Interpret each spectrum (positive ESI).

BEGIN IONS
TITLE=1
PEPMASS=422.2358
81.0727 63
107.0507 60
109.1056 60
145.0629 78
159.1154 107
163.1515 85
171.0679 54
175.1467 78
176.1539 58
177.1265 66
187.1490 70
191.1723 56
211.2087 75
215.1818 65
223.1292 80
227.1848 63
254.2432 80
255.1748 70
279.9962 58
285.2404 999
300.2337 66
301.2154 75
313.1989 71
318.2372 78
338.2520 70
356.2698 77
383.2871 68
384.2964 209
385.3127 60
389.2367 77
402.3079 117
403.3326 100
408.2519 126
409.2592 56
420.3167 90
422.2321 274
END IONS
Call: Ion formula probably C23H36NO4S+. A better scan would help confirm this. Observed at 6.5 min.

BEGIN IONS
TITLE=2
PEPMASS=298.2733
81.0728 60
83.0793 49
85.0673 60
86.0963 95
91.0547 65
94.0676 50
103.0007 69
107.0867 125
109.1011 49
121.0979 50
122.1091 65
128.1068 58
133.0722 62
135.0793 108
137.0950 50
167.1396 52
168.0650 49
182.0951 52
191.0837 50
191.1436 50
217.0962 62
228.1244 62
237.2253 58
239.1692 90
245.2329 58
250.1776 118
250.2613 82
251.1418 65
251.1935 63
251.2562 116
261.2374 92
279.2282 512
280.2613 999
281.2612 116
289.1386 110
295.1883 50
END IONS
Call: The ion is C18H36NO2+. Observed at 6.4 min.

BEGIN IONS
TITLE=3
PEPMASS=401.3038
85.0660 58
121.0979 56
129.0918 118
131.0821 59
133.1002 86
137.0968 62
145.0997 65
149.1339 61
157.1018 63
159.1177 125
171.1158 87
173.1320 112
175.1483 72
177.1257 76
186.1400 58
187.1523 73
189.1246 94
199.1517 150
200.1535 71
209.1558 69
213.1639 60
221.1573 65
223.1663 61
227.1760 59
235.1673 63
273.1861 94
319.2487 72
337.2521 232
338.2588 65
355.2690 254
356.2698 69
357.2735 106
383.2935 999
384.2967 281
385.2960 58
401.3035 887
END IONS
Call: The ion is C26H41O3+. A better scan would help confirm this. Observed at 6.5 min.
Peak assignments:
  m/z 129.0918 C7H13O2+
  m/z 137.0968 C9H13O+
  m/z 157.1018 C12H13+
  m/z 159.1177 C12H15+
  m/z 173.1320 C13H17+
  m/z 175.1483 C13H19+
  m/z 213.1639 C16H21+
  m/z 273.1861 C18H25O2+
  m/z 337.2521 C24H33O+ (C2H8O2 lost)
  m/z 383.2935 C26H39O2+ (H2O lost)
  m/z 401.3035 C26H41O3+ precursor

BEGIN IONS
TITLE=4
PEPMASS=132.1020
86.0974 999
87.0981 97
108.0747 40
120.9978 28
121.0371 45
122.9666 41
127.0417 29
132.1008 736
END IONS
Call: Tentatively Leucine, CC(C)CC(N)C(=O)O or a related isomer (C6H13NO2, [M+H]+). Likely class: Carboxylic acids and derivatives. A better scan would help confirm this. Observed at 6.2 min.
Ranked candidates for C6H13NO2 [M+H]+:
  Leucine, CC(C)CC(N)C(=O)O, p=56%
  Isoleucine, CCC(C)C(N)C(=O)O, p=6%
  none of these, p=38%
Peak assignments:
  m/z 86.0974 C5H12N+ (CH2O2 lost)
  m/z 132.1008 C6H14NO2+ precursor

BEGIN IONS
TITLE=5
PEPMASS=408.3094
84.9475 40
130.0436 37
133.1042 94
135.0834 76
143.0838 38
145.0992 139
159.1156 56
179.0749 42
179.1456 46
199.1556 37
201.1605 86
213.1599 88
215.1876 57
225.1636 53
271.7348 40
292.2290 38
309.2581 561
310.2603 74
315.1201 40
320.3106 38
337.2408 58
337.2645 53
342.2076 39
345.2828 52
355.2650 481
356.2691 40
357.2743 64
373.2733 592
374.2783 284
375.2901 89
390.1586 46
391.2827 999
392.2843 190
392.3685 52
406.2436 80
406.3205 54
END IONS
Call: Ion C24H42NO4+, likely [M+NH4]+ of C24H38O4; structure open. Likely class: Steroids and steroid derivatives. A better scan would help confirm this. Observed at 6.2 min.
Ranked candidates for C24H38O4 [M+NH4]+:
  3a,7k-chenodeoxy-cholic-acid, CC(CCC(=O)O)C1CCC2C3C(=O)CC4CC(O)CCC4(C)C3CCC12C, p=23%
  7alpha-hydroxy-3-oxo-5beta-cholan-24-oate, CC(CCC(=O)O)C1CCC2C3C(O)CC4CC(=O)CCC4(C)C3CCC12C, p=5%
  12-Ketolithocholic acid, CC(CCC(=O)O)C1CCC2C3CCC4CC(O)CCC4(C)C3CC(=O)C12C, p=4%
  7beta-Hydroxy-12-oxo-5beta-cholan-24-oic Acid, CC(CCC(=O)O)C1CCC2C3C(O)CC4CCCCC4(C)C3CC(=O)C12C, p=3%
  none of these, p=65%
Peak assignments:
  m/z 309.2581 C23H33+ (CH9NO4 lost)
  m/z 355.2650 C24H35O2+ (2 H2O + NH3 lost)
  m/z 373.2733 C24H37O3+ (H2O + NH3 lost)

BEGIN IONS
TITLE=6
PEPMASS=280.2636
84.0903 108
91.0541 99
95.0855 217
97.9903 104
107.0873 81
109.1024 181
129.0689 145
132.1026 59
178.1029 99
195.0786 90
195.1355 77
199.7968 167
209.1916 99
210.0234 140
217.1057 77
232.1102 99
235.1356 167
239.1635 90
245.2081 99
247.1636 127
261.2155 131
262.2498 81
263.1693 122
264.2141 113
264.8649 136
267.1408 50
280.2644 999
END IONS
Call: Ion formula probably C18H34NO+. Observed at 6.3 min.

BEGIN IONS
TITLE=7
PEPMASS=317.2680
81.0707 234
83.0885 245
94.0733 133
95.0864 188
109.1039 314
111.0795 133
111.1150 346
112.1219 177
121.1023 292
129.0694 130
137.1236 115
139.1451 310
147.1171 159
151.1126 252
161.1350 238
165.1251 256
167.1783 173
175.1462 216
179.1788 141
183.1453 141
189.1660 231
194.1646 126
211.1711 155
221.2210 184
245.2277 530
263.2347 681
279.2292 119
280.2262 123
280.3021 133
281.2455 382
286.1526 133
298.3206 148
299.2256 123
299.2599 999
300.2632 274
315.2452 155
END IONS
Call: Ion C18H37O4+, likely [M+H]+ of C18H36O4; structure open. Observed at 6.2 min.

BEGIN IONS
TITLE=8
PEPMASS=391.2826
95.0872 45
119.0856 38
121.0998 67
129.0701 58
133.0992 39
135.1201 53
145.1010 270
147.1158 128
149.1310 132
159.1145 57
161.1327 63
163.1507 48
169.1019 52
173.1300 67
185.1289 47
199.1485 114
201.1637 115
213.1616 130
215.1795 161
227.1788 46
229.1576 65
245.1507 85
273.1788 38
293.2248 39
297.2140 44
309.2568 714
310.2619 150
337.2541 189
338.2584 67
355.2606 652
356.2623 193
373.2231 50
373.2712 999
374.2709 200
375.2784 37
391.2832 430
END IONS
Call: The ion is C24H39O4+. A better scan would help confirm this. Observed at 6.2 min.

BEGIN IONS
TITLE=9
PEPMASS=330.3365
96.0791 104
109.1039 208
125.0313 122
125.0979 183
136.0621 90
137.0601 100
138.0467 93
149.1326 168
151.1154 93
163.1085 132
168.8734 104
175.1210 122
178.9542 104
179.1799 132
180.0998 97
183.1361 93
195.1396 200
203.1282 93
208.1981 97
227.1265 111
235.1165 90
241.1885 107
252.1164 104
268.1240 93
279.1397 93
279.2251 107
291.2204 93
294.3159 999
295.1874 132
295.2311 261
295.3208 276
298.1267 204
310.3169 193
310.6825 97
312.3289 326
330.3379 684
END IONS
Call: Ion formula probably C20H44NO2+. Observed at 6.3 min.

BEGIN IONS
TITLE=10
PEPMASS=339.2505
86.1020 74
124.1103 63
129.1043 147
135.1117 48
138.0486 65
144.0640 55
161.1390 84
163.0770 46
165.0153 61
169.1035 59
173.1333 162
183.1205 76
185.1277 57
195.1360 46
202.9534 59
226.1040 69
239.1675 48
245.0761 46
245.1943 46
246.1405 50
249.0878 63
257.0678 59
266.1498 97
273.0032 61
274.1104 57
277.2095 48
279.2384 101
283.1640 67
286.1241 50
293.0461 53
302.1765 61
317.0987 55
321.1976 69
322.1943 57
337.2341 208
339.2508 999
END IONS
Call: Ion formula probably C18H36NaO4+. Another ion of the same compound would help confirm this. Observed at 6.2 min.

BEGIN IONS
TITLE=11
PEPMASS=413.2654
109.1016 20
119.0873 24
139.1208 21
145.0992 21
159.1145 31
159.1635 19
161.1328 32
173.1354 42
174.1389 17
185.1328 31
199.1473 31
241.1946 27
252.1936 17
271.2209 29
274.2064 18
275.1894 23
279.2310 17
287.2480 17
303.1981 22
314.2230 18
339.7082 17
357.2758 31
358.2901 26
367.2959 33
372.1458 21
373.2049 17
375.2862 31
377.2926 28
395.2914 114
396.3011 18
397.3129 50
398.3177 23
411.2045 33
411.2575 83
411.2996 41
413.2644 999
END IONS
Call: Ion formula probably C24H38NaO4+. Observed at 6.3 min.

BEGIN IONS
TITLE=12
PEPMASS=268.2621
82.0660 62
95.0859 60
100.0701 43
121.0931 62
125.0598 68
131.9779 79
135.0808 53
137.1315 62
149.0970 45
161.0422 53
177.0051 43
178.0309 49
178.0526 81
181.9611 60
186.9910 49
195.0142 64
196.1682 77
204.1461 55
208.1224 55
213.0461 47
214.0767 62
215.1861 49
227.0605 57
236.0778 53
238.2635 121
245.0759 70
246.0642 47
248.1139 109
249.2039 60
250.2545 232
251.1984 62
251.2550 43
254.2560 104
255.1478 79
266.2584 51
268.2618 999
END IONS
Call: Low-mass fragments fit 95.0859 C7H11+. Observed at 6.4 min.

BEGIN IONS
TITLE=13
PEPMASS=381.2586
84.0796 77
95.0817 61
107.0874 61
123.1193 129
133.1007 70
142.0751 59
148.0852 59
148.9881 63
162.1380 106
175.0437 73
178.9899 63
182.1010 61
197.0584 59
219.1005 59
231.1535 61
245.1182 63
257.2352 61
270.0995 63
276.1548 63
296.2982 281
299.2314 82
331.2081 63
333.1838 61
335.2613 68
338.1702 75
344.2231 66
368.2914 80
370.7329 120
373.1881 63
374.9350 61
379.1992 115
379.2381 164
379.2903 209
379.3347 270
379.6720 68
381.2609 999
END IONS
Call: Low-mass fragments fit 133.1007 C10H13+. Observed at 6.3 min.

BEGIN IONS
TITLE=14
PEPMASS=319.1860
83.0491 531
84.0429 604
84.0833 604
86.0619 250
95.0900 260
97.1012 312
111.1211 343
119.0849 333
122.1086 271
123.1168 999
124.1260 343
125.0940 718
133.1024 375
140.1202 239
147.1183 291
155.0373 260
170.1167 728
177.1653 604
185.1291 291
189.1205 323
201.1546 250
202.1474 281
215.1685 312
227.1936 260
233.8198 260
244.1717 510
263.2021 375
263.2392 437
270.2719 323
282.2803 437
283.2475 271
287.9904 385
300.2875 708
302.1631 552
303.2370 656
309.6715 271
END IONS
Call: Low-mass fragments fit 123.1168 C9H15+, 119.0849 C9H11+, 97.1012 C7H13+. Observed at 6.4 min.

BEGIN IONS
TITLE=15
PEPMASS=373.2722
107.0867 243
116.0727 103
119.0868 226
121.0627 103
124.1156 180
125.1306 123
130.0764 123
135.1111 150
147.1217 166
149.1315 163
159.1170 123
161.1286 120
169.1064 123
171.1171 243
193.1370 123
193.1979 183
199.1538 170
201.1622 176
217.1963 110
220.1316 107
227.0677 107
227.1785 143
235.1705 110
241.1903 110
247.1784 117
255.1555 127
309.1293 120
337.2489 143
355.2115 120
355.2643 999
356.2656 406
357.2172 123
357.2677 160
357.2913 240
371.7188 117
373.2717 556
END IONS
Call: Losses from the precursor: H2O to 355.2643. Low-mass fragments fit 171.1171 C13H15+, 159.1170 C12H15+. Observed at 6.4 min.

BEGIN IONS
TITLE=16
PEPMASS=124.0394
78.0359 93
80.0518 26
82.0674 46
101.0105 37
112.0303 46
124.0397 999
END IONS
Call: Ion formula probably C6H6NO2+. Observed at 6.3 min.

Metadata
Organism or sample type: Mus musculus
Acquired on: maXis
Strain: FVB
Time: 5 months
Extract: ethanol-water (9:1)
Method: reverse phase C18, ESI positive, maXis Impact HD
Health: NASH driven HCC, TGFbrko
Material: feces
Antibiotics: none
Treatment: high-fat diet
Study: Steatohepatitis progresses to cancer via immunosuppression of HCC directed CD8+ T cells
